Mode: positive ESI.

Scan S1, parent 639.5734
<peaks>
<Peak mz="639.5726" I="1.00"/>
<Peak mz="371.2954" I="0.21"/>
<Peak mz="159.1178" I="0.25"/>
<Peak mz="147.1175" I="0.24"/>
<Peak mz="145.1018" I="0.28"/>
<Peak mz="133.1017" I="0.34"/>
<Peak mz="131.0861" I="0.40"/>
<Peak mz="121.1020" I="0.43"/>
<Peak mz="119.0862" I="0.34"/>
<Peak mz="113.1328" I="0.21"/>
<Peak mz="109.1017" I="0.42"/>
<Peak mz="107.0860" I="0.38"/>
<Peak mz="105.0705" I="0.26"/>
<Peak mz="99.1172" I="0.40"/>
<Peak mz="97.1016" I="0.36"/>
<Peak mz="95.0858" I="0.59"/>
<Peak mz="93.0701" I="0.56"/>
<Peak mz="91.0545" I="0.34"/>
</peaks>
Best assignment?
Tentative composition C43H75O3+. Retention time: 1110 s.
Annotated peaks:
639.5726 C43H75O3+ (precursor)
371.2954 C25H39O2+
159.1178 C12H15+
147.1175 C11H15+
145.1018 C11H13+
133.1017 C10H13+
131.0861 C10H11+
121.1020 C9H13+
119.0862 C9H11+
113.1328 C8H17+
109.1017 C8H13+
107.0860 C8H11+
105.0705 C8H9+
99.1172 C7H15+
97.1016 C7H13+
95.0858 C7H11+
93.0701 C7H9+
91.0545 C7H7+

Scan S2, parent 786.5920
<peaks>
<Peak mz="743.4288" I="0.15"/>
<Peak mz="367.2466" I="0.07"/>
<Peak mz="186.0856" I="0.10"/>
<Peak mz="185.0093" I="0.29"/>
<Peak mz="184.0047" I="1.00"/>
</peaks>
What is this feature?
Tentative composition C44H83NO8P+. The selected precursor is its M+2 isotope peak. Retention time: 1199 s.

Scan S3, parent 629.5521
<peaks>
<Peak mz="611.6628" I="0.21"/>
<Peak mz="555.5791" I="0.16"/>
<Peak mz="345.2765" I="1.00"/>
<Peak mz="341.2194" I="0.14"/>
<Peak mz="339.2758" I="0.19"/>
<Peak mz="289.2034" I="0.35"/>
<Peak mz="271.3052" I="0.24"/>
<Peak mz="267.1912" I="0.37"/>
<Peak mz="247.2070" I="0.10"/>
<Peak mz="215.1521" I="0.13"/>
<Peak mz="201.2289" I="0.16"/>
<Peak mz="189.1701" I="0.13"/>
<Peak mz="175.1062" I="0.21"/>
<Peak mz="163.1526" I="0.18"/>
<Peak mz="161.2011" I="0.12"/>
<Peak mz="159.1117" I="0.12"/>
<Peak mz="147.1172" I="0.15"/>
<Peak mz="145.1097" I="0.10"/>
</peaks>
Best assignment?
Tentative composition C41H73O4+. Much of the strong signal is not assigned to this ion. Retention time: 1320 s.

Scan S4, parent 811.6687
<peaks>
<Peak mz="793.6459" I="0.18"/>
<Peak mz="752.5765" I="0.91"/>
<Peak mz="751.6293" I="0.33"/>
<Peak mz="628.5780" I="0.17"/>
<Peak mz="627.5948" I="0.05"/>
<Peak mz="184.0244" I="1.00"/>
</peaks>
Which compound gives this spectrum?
Tentative composition C47H92N2O6P+. A better scan would help confirm this. Retention time: 1346 s.

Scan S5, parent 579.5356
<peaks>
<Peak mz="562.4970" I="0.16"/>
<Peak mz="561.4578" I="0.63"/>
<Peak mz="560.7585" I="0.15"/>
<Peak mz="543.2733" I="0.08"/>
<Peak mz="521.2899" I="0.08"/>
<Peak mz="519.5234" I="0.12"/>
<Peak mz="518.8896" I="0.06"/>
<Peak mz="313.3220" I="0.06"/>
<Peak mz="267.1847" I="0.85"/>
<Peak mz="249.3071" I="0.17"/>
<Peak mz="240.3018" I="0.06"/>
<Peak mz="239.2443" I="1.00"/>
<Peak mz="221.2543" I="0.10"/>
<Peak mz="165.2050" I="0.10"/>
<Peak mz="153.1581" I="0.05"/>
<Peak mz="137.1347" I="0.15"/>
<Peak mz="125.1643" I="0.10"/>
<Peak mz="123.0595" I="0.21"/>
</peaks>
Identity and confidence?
The ion is C37H71O4+. A better scan would help confirm this. Much of the strong signal is not assigned to this ion. Retention time: 1353 s.

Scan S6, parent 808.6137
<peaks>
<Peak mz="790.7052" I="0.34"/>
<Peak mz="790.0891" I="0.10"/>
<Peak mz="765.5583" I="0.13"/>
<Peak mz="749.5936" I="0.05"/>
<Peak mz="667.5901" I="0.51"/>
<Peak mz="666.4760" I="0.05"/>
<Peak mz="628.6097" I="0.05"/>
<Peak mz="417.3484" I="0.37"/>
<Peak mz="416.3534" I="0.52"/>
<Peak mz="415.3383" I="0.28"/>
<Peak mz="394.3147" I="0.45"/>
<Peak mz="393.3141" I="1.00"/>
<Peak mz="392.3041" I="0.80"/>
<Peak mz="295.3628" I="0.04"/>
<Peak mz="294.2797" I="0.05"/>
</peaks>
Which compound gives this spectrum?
Tentative composition C47H85NO7P+. The selected precursor is its M+2 isotope peak. Retention time: 1387 s.

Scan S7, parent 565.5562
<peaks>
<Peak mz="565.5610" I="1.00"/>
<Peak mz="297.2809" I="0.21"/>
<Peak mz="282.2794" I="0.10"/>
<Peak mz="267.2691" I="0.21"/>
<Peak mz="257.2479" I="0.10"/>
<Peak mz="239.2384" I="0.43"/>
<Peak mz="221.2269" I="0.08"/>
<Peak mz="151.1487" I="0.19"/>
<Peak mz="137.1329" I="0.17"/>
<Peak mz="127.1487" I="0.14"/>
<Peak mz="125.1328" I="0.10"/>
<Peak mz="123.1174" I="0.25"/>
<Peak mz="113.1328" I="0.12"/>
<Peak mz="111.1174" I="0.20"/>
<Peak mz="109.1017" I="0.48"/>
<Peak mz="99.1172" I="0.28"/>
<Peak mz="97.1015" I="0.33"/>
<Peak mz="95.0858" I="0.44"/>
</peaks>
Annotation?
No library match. Formula candidates: C37H73O3+ (93% of fragment height). Top candidate: [M+H]+ of C37H72O3. Under C37H73O3+: peaks explained: 297.2809 C19H37O2+, 267.2691 C18H35O+, 257.2479 C16H33O2+, 239.2384 C16H31O+, 221.2269 C16H29+, 151.1487 C11H19+, 137.1329 C10H17+, 127.1487 C9H19+, 125.1328 C9H17+, 123.1174 C9H15+, 113.1328 C8H17+, 111.1174 C8H15+, 109.1017 C8H13+, 99.1172 C7H15+, 97.1015 C7H13+, 95.0858 C7H11+. Retention time: 1399 s.

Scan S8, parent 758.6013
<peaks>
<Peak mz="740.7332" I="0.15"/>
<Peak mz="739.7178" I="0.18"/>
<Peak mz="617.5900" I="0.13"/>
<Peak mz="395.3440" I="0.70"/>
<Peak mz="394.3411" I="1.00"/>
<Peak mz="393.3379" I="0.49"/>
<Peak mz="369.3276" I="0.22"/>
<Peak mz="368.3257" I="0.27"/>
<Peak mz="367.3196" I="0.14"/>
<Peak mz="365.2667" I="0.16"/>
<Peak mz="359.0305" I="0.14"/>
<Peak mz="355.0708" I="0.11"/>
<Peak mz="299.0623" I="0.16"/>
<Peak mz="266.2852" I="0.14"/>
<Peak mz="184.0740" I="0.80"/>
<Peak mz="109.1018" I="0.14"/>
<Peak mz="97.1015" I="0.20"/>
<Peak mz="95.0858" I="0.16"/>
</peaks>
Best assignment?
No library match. Formula: undetermined. Small ions: 109.1018 C8H13+, 97.1015 C7H13+, 95.0858 C7H11+. Retention time: 1401 s.

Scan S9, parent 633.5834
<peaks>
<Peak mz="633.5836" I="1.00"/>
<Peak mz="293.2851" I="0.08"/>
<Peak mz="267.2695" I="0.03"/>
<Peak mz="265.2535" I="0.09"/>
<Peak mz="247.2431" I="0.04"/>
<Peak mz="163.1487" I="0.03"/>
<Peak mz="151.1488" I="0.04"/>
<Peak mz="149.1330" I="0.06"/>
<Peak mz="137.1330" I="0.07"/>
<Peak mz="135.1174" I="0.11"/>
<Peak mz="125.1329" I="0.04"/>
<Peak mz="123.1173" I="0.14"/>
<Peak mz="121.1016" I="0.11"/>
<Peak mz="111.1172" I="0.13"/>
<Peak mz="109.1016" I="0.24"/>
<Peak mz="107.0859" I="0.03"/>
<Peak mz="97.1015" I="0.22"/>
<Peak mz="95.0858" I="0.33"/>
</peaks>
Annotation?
Tentative composition C41H77O4+. Retention time: 1418 s.
Annotated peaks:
633.5836 C41H77O4+ (precursor)
293.2851 C20H37O+
267.2695 C18H35O+
265.2535 C18H33O+
247.2431 C18H31+
163.1487 C12H19+
151.1488 C11H19+
149.1330 C11H17+
137.1330 C10H17+
135.1174 C10H15+
125.1329 C9H17+
123.1173 C9H15+
121.1016 C9H13+
111.1172 C8H15+
109.1016 C8H13+
107.0859 C8H11+
97.1015 C7H13+
95.0858 C7H11+

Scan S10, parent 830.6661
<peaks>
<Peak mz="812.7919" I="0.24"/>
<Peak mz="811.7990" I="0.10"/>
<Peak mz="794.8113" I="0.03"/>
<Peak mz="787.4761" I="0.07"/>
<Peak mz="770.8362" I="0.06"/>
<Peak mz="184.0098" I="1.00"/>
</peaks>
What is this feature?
Tentative composition C47H93NO8P+. A better scan would help confirm this. Retention time: 1432 s.

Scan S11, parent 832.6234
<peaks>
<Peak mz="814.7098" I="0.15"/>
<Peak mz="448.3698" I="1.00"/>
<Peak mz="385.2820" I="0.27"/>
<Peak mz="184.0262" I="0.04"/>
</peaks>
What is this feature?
The ion is C49H87NO7P+. Class: Glycerophospholipids. A better scan would help confirm this. Retention time: 1438 s.

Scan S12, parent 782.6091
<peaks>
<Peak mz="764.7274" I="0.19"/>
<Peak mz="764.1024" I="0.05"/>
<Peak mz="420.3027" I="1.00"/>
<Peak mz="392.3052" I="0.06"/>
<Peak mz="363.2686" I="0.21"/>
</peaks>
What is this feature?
The ion is C45H85NO7P+. Class: Glycerophospholipids. A better scan would help confirm this. Retention time: 1440 s.

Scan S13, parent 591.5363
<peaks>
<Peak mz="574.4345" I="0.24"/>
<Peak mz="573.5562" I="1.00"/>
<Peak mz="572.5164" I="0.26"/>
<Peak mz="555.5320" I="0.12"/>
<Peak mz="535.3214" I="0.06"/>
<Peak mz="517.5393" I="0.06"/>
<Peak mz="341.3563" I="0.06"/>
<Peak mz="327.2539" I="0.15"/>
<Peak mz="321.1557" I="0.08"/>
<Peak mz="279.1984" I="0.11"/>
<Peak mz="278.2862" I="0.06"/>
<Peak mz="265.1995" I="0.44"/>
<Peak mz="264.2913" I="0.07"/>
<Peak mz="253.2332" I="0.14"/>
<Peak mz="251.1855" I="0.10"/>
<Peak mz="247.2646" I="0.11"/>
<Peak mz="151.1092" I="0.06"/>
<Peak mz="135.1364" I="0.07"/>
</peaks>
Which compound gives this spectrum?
Tentative composition C38H71O4+. Much of the strong signal is not assigned to this ion. Retention time: 1442 s.

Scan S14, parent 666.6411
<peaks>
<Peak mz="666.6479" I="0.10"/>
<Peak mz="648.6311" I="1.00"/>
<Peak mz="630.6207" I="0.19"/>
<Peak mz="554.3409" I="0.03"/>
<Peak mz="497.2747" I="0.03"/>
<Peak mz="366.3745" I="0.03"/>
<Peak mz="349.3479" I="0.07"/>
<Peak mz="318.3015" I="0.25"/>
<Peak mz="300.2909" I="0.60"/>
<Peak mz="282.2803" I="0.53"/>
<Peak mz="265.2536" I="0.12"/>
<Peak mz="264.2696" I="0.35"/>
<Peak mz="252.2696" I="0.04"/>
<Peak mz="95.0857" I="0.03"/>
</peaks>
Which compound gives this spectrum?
A weak lead: Cer 42:1;O3, C42H83NO4, [M+H]+. Retention time: 1447 s.
Annotated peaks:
666.6479 C42H84NO4+ (precursor)
648.6311 C42H82NO3+
630.6207 C42H80NO2+
349.3479 C24H45O+
318.3015 C18H40NO3+
300.2909 C18H38NO2+
282.2803 C18H36NO+
265.2536 C18H33O+
264.2696 C18H34N+

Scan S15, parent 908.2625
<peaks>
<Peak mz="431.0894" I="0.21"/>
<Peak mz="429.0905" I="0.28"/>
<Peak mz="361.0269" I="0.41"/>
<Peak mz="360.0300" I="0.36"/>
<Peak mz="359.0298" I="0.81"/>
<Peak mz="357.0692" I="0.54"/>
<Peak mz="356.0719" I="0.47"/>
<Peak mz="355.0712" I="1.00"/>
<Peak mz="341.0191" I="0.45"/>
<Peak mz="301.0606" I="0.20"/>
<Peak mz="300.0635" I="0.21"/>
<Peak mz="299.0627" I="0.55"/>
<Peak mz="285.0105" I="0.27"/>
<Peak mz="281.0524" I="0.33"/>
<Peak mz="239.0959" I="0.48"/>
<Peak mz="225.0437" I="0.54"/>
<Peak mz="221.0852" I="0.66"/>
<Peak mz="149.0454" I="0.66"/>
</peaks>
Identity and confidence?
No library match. Formula: undetermined. Small ions: 149.0454 C5H9O5+. Retention time: 1457 s.

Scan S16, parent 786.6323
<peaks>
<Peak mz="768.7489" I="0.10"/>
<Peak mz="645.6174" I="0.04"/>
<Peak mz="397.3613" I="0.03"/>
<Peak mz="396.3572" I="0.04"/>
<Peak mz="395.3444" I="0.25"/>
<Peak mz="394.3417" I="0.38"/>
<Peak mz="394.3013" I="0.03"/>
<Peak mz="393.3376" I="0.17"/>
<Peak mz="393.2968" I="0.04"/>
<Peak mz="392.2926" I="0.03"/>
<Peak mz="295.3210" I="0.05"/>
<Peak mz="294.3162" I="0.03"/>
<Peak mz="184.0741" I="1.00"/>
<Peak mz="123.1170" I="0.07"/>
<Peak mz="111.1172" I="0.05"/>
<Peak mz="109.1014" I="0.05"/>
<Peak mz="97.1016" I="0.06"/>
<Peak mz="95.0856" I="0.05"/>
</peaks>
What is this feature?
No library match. Formula: undetermined. Small ions: 123.1170 C9H15+, 109.1014 C8H13+, 97.1016 C7H13+, 95.0856 C7H11+. Retention time: 1459 s.

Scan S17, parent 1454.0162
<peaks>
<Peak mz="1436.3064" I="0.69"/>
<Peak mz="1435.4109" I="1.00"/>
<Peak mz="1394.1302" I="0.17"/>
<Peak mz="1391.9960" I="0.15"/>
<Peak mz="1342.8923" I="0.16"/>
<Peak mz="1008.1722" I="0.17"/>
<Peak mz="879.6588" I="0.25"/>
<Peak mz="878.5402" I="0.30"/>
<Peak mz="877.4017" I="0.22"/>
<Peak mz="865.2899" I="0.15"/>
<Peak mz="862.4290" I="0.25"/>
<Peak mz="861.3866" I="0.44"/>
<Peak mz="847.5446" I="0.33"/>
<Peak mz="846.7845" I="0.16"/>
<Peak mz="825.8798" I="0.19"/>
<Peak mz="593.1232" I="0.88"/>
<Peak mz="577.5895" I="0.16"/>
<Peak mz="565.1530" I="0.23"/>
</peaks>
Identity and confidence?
Tentative composition C81H147O17P2+. This ion alone may not settle the call. Much of the strong signal is not assigned to this ion. Retention time: 1509 s.

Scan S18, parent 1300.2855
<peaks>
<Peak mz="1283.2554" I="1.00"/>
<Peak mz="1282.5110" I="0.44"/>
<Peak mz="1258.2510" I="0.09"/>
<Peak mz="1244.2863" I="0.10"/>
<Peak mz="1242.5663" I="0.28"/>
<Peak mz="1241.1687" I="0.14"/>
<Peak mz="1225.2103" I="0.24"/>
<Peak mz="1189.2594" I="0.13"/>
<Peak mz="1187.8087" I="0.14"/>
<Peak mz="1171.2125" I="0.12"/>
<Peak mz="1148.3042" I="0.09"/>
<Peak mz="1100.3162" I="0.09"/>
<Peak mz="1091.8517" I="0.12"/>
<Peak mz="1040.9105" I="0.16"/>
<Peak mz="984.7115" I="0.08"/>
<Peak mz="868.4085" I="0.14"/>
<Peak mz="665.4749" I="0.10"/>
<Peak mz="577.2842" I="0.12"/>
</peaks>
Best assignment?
Tentative composition C84H167N2O6+. This ion alone may not settle the call. Retention time: 1531 s.

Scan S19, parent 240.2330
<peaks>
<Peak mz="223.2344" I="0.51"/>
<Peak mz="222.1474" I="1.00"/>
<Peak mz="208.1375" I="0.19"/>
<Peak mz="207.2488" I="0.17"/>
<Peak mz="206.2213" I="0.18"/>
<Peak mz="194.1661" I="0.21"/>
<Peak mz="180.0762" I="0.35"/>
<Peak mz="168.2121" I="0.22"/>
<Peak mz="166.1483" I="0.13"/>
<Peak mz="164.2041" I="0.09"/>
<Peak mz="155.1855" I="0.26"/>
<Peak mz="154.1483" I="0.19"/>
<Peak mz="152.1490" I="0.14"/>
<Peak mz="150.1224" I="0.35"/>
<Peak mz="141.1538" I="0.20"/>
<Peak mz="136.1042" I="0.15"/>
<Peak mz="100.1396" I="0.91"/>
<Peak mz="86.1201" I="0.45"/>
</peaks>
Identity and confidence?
Tentative composition C15H30NO+. Much of the strong signal is not assigned to this ion. Retention time: 1545 s.

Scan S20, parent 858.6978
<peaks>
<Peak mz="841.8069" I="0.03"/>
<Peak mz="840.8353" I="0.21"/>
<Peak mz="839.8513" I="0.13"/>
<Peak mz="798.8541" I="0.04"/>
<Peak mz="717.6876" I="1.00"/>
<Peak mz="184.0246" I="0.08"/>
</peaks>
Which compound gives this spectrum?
The ion is C49H97NO8P+. A better scan would help confirm this. Retention time: 1561 s.

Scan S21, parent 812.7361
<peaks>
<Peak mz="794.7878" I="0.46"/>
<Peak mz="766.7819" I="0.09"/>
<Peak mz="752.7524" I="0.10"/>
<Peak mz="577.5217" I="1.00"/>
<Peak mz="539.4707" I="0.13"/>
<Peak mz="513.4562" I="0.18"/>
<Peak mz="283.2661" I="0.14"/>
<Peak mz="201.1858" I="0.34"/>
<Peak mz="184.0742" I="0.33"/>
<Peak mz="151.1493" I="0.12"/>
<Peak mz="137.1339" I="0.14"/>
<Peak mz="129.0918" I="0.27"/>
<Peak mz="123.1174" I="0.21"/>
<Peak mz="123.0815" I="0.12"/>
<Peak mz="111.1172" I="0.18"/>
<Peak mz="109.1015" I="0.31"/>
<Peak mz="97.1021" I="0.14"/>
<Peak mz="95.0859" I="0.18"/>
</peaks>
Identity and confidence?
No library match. Formula: undetermined. Small ions: 151.1493 C11H19+, 129.0918 C7H13O2+, 123.1174 C9H15+, 123.0815 C8H11O+, 111.1172 C8H15+, 109.1015 C8H13+, 97.1021 C7H13+, 95.0859 C7H11+. Retention time: 1564 s.

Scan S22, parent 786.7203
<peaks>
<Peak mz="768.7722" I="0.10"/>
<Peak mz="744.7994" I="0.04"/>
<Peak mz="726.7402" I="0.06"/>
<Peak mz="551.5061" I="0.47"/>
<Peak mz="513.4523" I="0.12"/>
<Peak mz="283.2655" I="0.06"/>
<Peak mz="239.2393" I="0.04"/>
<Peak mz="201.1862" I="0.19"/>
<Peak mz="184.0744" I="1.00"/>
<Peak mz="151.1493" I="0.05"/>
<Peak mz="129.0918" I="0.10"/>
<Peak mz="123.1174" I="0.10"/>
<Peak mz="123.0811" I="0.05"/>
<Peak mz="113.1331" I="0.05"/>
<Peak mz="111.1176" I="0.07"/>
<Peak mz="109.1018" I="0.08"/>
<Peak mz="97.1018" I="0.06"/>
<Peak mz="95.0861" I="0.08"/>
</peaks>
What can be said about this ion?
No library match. Formula: undetermined. Small ions: 151.1493 C11H19+, 129.0918 C7H13O2+, 123.1174 C9H15+, 113.1331 C8H17+, 111.1176 C8H15+, 109.1018 C8H13+, 97.1018 C7H13+, 95.0861 C7H11+. Retention time: 1566 s.

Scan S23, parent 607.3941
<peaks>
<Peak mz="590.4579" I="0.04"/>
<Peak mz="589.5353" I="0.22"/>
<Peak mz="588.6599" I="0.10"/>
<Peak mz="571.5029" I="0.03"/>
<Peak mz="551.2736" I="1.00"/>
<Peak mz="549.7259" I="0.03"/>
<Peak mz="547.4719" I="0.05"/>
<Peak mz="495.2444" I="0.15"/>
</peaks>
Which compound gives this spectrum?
Tentative composition C38H56O4P+. A better scan would help confirm this. Much of the strong signal is not assigned to this ion. Retention time: 1582 s.

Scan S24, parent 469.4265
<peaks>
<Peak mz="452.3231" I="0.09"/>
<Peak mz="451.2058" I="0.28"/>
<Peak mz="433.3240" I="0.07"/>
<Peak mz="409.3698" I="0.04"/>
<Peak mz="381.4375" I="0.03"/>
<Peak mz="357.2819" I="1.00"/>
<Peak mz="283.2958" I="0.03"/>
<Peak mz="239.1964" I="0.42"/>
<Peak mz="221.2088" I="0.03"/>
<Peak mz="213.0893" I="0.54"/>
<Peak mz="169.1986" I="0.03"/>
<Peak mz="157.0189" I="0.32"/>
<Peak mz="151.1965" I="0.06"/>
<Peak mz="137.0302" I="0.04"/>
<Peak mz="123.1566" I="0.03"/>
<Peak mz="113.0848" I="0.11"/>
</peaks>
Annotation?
Tentative composition C29H57O4+. A better scan would help confirm this. Much of the strong signal is not assigned to this ion. Retention time: 1594 s.

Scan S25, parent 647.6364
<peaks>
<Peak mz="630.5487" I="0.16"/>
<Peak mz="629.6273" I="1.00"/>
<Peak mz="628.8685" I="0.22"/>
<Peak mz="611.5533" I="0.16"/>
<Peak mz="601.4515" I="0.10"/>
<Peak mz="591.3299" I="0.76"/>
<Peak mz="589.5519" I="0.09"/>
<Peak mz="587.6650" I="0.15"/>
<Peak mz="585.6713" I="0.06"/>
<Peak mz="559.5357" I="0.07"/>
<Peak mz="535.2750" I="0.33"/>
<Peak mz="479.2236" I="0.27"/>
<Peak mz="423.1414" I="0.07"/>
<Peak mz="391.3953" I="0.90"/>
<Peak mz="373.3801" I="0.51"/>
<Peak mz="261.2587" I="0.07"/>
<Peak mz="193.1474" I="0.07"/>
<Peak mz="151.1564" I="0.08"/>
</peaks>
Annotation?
Tentative composition C43H83O3+. Retention time: 1599 s.

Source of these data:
Species: Homo sapiens
MS platform: LTQ Orbitrap Velos
Preparation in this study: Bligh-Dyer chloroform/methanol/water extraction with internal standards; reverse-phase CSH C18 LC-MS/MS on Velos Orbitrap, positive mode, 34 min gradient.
Sample: strain: HEK293T-ACE2; time: 24 h; material: cells; treatment: SARS-CoV-2 infection (USA-WA1/2020)
Dataset: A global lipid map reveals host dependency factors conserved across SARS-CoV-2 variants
